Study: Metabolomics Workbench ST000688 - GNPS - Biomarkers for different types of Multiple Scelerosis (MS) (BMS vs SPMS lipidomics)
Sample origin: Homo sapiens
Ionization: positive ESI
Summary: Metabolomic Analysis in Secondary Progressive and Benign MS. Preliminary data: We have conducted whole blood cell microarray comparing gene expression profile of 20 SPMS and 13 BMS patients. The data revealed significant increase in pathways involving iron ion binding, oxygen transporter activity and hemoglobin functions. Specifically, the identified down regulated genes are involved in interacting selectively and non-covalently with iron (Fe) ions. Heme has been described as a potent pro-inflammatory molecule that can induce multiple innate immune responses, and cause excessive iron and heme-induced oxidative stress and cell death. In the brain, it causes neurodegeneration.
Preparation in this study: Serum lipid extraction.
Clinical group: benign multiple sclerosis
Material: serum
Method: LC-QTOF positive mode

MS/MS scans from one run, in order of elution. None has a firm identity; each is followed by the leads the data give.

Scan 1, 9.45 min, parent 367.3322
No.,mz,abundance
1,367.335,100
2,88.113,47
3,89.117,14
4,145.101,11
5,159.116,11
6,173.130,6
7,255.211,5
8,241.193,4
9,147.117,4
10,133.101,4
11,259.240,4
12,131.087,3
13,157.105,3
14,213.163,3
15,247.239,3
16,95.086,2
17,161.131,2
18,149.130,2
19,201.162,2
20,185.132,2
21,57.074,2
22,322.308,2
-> By mass alone: 159.116 C12H15+, 147.117 C11H15+, 145.101 C11H13+, 133.101 C10H13+, 95.086 C7H11+, 88.113 C5H14N+. Tentative formulas, best first: C22H43N2O2+, score 0.34. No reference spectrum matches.

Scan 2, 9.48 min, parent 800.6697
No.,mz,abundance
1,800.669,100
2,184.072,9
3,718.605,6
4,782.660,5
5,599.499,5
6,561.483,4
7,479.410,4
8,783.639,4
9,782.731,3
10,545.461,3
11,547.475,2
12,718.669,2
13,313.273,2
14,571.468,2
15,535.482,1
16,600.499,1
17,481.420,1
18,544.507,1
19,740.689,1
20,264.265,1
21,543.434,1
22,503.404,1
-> Neutral losses: NH3 to 783.639, H2O to 782.660. No confident formula. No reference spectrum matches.

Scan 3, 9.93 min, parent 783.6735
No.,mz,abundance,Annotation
1,184.073,100,C5H15NO4P+
2,566.512,37,
3,509.449,31,
4,524.466,31,
5,483.432,29,
6,565.511,28,
7,261.222,26,C18H29O+
8,523.463,26,
9,538.485,25,
10,510.449,24,
11,537.477,22,
12,522.460,20,C29H65NO4P+
13,482.430,19,
14,471.421,17,
15,564.505,16,
16,511.462,15,
17,489.438,15,
18,508.441,14,
19,185.075,14,
20,497.444,12,
21,496.444,11,
22,724.497,11,
-> A weak lead: SM 41:1;O2, C46H93N2O6P, [M+H-H2O]+.

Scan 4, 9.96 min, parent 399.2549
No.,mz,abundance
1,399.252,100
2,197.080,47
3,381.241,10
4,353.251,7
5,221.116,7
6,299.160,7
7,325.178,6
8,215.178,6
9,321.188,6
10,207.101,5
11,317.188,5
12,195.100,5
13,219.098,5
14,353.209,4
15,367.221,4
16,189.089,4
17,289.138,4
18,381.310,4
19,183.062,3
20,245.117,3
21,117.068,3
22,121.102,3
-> Neutral losses: CH2O2 to 353.251. Tentative formulas, best first: C25H35O4+, score 0.78. Under C25H35O4+: main product ions: 381.241 C25H33O3+, 353.209 C23H29O3+, 325.178 C21H25O3+, 317.188 C23H25O+, 245.117 C15H17O3+, 221.116 C13H17O3+, 215.178 C16H23+, 207.101 C12H15O3+, 197.080 C10H13O4+, 195.100 C11H15O3+, 121.102 C9H13+. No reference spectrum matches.

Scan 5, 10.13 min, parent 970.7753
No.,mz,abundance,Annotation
1,970.787,100,C61H105NNaO6+ (precursor)
2,625.517,22,
3,601.518,6,
4,623.499,6,
5,649.517,4,
6,953.758,3,C61H102NaO6+ (loss of NH3)
7,697.515,3,C45H70NaO4+
8,339.290,2,C21H39O3+
9,647.508,2,
10,673.523,2,
11,575.501,2,
12,313.275,2,C19H37O3+
13,651.530,2,
14,666.638,2,C42H84NO4+
15,952.868,2,
16,269.223,2,
17,901.723,1,
18,203.179,1,C15H23+
19,893.659,1,
20,852.713,1,C56H95NNaO3+ (loss of C5H10O3)
21,671.497,1,C43H68NaO4+
22,287.241,1,
-> Tentative composition C61H105NNaO6+. This ion alone may not settle the call.

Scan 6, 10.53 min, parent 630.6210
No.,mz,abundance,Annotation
1,630.614,100,C42H80NO2+ (precursor)
2,262.251,48,C18H32N+
3,612.604,13,C42H78NO+ (loss of H2O)
4,280.263,8,C18H34NO+
5,600.607,8,C41H78NO+ (loss of CH2O)
6,264.267,8,C18H34N+
7,250.250,4,
8,163.146,2,
9,282.276,2,
10,280.279,2,
11,342.310,1,
12,135.115,1,
-> A weak lead: Cer 42:2;O2, C42H81NO3, [M+H-H2O]+.

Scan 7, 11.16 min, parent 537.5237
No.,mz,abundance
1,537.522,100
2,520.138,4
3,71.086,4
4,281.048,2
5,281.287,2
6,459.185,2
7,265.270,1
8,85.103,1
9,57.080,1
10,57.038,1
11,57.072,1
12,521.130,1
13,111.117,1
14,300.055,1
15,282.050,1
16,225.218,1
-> By mass alone: 111.117 C8H15+, 71.086 C5H11+. No confident formula. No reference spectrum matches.

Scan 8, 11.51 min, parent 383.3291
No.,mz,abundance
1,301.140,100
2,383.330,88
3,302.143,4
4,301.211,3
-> Tentative composition C27H43O+. This spectrum alone may not be enough to confirm it. Some main peaks are unassigned, so the spectrum may be mixed.

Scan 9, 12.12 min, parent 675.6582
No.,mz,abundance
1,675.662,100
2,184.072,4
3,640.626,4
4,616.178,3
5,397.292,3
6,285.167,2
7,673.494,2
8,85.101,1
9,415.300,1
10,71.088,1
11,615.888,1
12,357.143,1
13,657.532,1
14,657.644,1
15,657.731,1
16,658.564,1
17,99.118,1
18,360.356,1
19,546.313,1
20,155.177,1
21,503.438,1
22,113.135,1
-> Neutral losses: H2O to 657.644. By mass alone: 99.118 C7H15+, 85.101 C6H13+. No confident formula. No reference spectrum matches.

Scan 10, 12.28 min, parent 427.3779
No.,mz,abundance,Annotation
1,185.116,100,C10H17O3+
2,427.379,76,C26H51O4+ (precursor)
3,344.983,35,
4,262.979,28,
5,139.111,20,C9H15O+
6,203.127,17,C10H19O4+
7,315.253,16,C18H35O4+ (loss of C8H16)
8,297.241,13,C18H33O3+ (loss of C8H18O)
9,121.100,10,C9H13+
10,102.128,9,
11,341.132,9,
12,105.027,6,
13,149.017,6,
14,324.322,6,
15,345.986,4,
16,71.086,4,C5H11+
17,104.992,4,
18,409.375,3,
19,57.073,3,
20,301.140,3,
21,149.094,3,
22,62.982,2,
-> Likely formula C26H50O4 ([M+H]+, ion C26H51O4+). Likely class: Fatty Acyls.
Ranked candidates for C26H50O4 [M+H]+: 30% Dioctyl sebacate, CCCCCCCCOC(=O)CCCCCCCCC(=O)OCCCCCCCC; 16% bis (2ethylhexyl) sebacate, CCCCC(CC)COC(=O)CCCCCCCCC(=O)OCC(CC)CCCC; 54% something else
